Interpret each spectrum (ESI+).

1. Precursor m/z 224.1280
58.0654,6 "C3H8N+"
60.0812,99 "C3H10N+ protonated trimethylamine"
93.0701,10 "C7H9+"
119.0491,21 "C8H7O+"
121.0653,5 "C8H9O+"
123.0440,54 "C7H7O2+"
131.8642,5
147.0440,36 "C9H7O2+ (loss of C3H11NO)"
155.9743,7
165.0547,100 "C9H9O3+ (loss of C3H9N)"
193.8871,6
224.1281,100 "precursor"
ID: [M]+ of C12H18NO3, probably tyrosine betaine, C[N+](C)(C)C(Cc1ccc(O)cc1)C(=O)O. Class: Carboxylic acids and derivatives. (p = 0.74). Elutes at 0.4 min.
Structure candidates for C12H18NO3 [M]+, most likely first: tyrosine betaine, C[N+](C)(C)C(Cc1ccc(O)cc1)C(=O)O (0.74) | other (0.26)

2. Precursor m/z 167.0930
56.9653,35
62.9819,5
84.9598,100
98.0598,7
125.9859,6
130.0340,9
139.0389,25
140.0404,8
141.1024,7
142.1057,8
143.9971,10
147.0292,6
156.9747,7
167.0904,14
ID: By mass alone: 98.0598 C5H8NO+. Elutes at 0.3 min.

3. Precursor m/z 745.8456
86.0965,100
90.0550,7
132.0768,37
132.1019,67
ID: By mass alone: 132.1019 C6H14NO2+, 90.0550 C3H8NO2+, 86.0965 C5H12N+. Commonly read as 86.0965 (leucine or isoleucine immonium), though other structures fit. Elutes at 0.3 min.

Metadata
Organism or sample type: Homo sapiens
MS platform: Q Exactive
Material: plasma
Clinical group: osteoarthritis
Project: 05122022 Osteoarthritis plasma
Keywords: plasma, arthritis
